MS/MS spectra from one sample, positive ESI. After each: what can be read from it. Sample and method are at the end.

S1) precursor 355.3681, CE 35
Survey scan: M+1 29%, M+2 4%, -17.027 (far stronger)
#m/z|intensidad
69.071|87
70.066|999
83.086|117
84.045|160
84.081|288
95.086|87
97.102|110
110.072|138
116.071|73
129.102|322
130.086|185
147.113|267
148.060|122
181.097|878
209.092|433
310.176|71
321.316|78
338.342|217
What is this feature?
Tentatively the lipid FA 22:1 amide (C22H43NO, [M+NH4]+). Another ion of the same compound would help confirm this. Retention 509 s.
Fragment ions: m/z 69.071 C5H9+; m/z 70.066 C4H8N+; m/z 83.086 C6H11+; m/z 84.045 C4H6NO+; m/z 84.081 C5H10N+; m/z 95.086 C7H11+; m/z 97.102 C7H13+; m/z 129.102 C6H13N2O+; m/z 338.342 C22H44NO+ (NH3 lost)

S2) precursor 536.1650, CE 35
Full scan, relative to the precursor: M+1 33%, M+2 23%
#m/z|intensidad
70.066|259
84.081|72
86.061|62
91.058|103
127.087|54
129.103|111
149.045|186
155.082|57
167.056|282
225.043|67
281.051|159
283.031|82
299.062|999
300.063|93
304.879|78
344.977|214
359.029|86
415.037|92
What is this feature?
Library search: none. No formula scored well. By mass alone: 155.082 C7H11N2O2+, 149.045 C5H9O5+, 129.103 C6H13N2O+, 127.087 C6H11N2O+, 86.061 C4H8NO+, 84.081 C5H10N+. Retention 506 s.

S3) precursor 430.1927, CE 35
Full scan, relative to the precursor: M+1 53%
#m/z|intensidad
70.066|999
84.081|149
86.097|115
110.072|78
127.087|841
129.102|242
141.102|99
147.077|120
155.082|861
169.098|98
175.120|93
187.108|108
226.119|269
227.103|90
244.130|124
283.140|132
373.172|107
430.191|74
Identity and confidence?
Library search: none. No formula scored well. By mass alone: 169.098 C8H13N2O2+, 155.082 C7H11N2O2+, 147.077 C5H11N2O3+, 141.102 C7H13N2O+, 129.102 C6H13N2O+, 127.087 C6H11N2O+, 110.072 C5H8N3+, 86.097 C5H12N+, 84.081 C5H10N+. Retention 507 s.

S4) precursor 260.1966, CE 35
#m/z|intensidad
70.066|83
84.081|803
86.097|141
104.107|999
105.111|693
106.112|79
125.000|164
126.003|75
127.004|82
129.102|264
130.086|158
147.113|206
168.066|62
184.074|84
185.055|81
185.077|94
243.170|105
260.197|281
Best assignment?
Tentatively H-Lys-Leu-OH, CC(C)CC(NC(=O)C(N)CCCCN)C(=O)O or a related isomer (C12H25N3O3, [M+H]+). Likely class: Carboxylic acids and derivatives. This scan alone may not settle the call. The spectrum may be mixed. Retention 511 s.
Fragment ions: m/z 70.066 C4H8N+; m/z 84.081 C5H10N+; m/z 86.097 C5H12N+; m/z 104.107 C5H14NO+; m/z 129.102 C6H13N2O+; m/z 130.086 C6H12NO2+; m/z 147.113 C6H15N2O2+; m/z 243.170 C12H23N2O3+ (NH3 lost); m/z 260.197 C12H26N3O3+ (precursor)
Structure candidates for C12H25N3O3 [M+H]+, most likely first: H-Lys-Leu-OH, CC(C)CC(NC(=O)C(N)CCCCN)C(=O)O: 0.54; Lysyl-Isoleucine, CCC(C)C(NC(=O)C(N)CCCCN)C(=O)O: 0.04; not listed: 0.42

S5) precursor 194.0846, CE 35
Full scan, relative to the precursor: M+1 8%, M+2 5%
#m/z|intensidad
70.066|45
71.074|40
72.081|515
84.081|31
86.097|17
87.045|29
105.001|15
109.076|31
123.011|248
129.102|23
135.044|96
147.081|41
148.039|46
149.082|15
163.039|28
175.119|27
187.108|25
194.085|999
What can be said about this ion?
Tentative composition C7H16NO3S+. Retention 510 s.
Fragment ions: m/z 70.066 C4H8N+; m/z 72.081 C4H10N+; m/z 84.081 C5H10N+; m/z 87.045 C4H7O2+; m/z 123.011 C3H7O3S+ (C4H9N lost); m/z 194.085 C7H16NO3S+ (precursor)

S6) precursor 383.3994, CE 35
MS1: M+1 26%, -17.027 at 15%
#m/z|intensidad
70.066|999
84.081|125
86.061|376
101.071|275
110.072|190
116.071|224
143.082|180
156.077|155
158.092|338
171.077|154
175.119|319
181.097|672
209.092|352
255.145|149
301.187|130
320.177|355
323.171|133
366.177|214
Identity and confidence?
Tentative composition C24H51N2O+. Another ion of the same compound would help confirm this. Retention 509 s.

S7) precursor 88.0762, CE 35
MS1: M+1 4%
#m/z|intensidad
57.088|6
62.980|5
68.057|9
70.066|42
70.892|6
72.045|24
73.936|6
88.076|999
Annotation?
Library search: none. No formula scored well. Neutral losses: H2O to 70.066. By mass alone: 70.066 C4H8N+. Often a marker: 70.066 (proline immonium); isomers are possible. Retention 508 s.

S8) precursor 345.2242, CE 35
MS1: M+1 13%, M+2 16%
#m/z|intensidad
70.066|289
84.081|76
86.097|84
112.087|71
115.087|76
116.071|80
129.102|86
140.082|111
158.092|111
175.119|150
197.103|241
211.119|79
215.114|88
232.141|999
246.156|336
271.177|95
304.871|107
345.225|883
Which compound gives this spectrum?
Tentatively Gly-Arg-Ile, CCC(C)C(NC(=O)C(CCCN=C(N)N)NC(=O)CN)C(=O)O or a related isomer (C14H28N6O4, [M+H]+). Likely class: Polypeptides. Retention 512 s.
Fragment ions: m/z 70.066 C4H8N+; m/z 84.081 C5H10N+; m/z 86.097 C5H12N+; m/z 112.087 C5H10N3+; m/z 115.087 C5H11N2O+; m/z 116.071 C5H10NO2+; m/z 129.102 C6H13N2O+; m/z 140.082 C6H10N3O+; m/z 158.092 C6H12N3O2+; m/z 175.119 C6H15N4O2+; m/z 197.103 C8H13N4O2+; m/z 211.119 C9H15N4O2+; m/z 215.114 C8H15N4O3+; m/z 232.141 C8H18N5O3+; m/z 246.156 C9H20N5O3+ (C5H9NO lost); m/z 271.177 C12H23N4O3+ (C2H6N2O lost); m/z 345.225 C14H29N6O4+ (precursor)

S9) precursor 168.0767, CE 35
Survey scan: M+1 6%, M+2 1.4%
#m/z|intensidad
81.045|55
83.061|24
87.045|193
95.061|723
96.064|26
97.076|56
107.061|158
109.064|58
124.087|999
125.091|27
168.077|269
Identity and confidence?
[M+H]+ of C7H9N3O2, probably Spinacine, O=C(O)C1Cc2[nH]cnc2CN1. Retention 514 s.
Fragment ions: m/z 81.045 C4H5N2+ (C3H5NO2 lost); m/z 87.045 C4H7O2+ (C3H3N3 lost); m/z 95.061 C5H7N2+ (C2H3NO2 lost); m/z 97.076 C5H9N2+ (C2HNO2 lost); m/z 107.061 C6H7N2+ (CH3NO2 lost); m/z 124.087 C6H10N3+ (CO2 lost); m/z 168.077 C7H10N3O2+ (precursor)
Structure candidates for C7H9N3O2 [M+H]+, most likely first: Spinacine, O=C(O)C1Cc2[nH]cnc2CN1: 0.76; not listed: 0.24

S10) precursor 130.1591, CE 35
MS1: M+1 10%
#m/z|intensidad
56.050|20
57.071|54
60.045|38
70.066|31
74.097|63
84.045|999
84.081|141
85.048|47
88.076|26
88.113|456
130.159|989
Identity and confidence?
Ion formula C8H20N+; adduct and structure open. Retention 504 s.

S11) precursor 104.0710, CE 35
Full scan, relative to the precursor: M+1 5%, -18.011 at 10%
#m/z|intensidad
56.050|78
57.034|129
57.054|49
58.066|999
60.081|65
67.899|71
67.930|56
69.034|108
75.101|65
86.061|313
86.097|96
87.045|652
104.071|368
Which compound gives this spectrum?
C4H10NO2+; most likely C4H9NO2 as [M+H]+. No structure assigned. Retention 505 s.
Fragment ions: m/z 56.050 C3H6N+ (CH4O2 lost); m/z 57.034 C3H5O+ (CH5NO lost); m/z 58.066 C3H8N+ (CH2O2 lost); m/z 60.081 C3H10N+ (CO2 lost); m/z 69.034 C4H5O+ (H2O + NH3 lost); m/z 86.061 C4H8NO+ (H2O lost); m/z 87.045 C4H7O2+ (NH3 lost); m/z 104.071 C4H10NO2+ (precursor)

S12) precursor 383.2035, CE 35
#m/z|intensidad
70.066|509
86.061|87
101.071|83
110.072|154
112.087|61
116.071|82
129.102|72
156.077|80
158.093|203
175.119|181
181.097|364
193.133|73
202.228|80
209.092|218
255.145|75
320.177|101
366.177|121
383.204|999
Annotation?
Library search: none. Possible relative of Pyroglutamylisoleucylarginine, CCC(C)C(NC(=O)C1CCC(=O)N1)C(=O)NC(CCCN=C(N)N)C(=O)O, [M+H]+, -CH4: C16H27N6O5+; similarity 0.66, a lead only. No formula scored well. By mass alone: 158.093 C6H12N3O2+, 156.077 C6H10N3O2+, 129.102 C6H13N2O+, 116.071 C5H10NO2+, 112.087 C5H10N3+, 110.072 C5H8N3+, 101.071 C4H9N2O+, 86.061 C4H8NO+, 70.066 C4H8N+. Often a marker: 110.072 (histidine immonium), 70.066 (proline immonium); isomers are possible. The spectrum may be mixed. Retention 506 s.

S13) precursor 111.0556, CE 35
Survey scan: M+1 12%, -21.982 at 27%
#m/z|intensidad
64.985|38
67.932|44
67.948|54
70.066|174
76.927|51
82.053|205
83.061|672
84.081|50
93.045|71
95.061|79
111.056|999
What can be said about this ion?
C5H7N2O+; most likely C5H6N2O as [M+H]+. No structure assigned. Likely class: Azoles. Retention 505 s.
Fragment ions: m/z 83.061 C4H7N2+ (CO lost); m/z 93.045 C5H5N2+ (H2O lost); m/z 111.056 C5H7N2O+ (precursor)
Structure candidates for C5H6N2O [M+H]+, most likely first: Imidazole-4-acetaldehyde, O=CCc1c[nH]cn1: 0.50; not listed: 0.50

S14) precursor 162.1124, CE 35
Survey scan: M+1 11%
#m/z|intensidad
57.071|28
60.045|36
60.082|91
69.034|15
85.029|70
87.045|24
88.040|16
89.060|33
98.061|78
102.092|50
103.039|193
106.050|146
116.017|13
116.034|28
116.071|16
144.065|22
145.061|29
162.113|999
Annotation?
Ion formula C7H16NO3+; adduct and structure open. Retention 505 s.
Fragment ions: m/z 57.071 C4H9+; m/z 60.045 C2H6NO+; m/z 60.082 C3H10N+; m/z 69.034 C4H5O+ (C3H11NO2 lost); m/z 85.029 C4H5O2+ (C3H11NO lost); m/z 87.045 C4H7O2+ (C3H9NO lost); m/z 88.040 C3H6NO2+ (C4H10O lost); m/z 89.060 C4H9O2+ (C3H7NO lost); m/z 98.061 C5H8NO+ (C2H8O2 lost); m/z 102.092 C5H12NO+ (C2H4O2 lost); m/z 103.039 C4H7O3+ (C3H9N lost); m/z 106.050 C3H8NO3+ (C4H8 lost); m/z 116.071 C5H10NO2+ (C2H6O lost); m/z 162.113 C7H16NO3+ (precursor)

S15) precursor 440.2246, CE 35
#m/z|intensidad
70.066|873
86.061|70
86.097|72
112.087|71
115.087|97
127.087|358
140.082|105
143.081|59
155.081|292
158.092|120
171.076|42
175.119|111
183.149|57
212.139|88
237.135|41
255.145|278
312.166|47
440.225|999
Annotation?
C18H30N7O6+; most likely C18H29N7O6 as [M+H]+. No structure assigned. Likely class: Polypeptides. This scan alone may not settle the call. The spectrum may be mixed. Retention 506 s.
Fragment ions: m/z 70.066 C4H8N+; m/z 86.061 C4H8NO+; m/z 86.097 C5H12N+; m/z 112.087 C5H10N3+; m/z 115.087 C5H11N2O+; m/z 127.087 C6H11N2O+; m/z 140.082 C6H10N3O+; m/z 143.081 C6H11N2O2+; m/z 155.081 C7H11N2O2+; m/z 158.092 C6H12N3O2+; m/z 171.076 C7H11N2O3+; m/z 175.119 C6H15N4O2+; m/z 183.149 C10H19N2O+; m/z 212.139 C10H18N3O2+; m/z 255.145 C11H19N4O3+; m/z 440.225 C18H30N7O6+ (precursor)
Structure candidates for C18H29N7O6 [M+H]+, most likely first: N=C(N)NCCCC(NC(=O)C1CCCN1C(=O)CNC(=O)C1CCC(=O)N1)C(=O)O (in silico): 0.10; not listed: 0.90

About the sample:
Species: Bacteroides thetaiotaomicron
Acquired on: Thermo Q-Exactive HF
Study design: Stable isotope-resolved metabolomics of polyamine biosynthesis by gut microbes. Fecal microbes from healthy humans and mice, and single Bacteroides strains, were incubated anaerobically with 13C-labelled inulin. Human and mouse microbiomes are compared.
Sample: treatment: 13C-labelled inulin tracer; time: 24 h; method: HILIC-HRMS; strain: ATCC 29148; material: microbial cells
Study: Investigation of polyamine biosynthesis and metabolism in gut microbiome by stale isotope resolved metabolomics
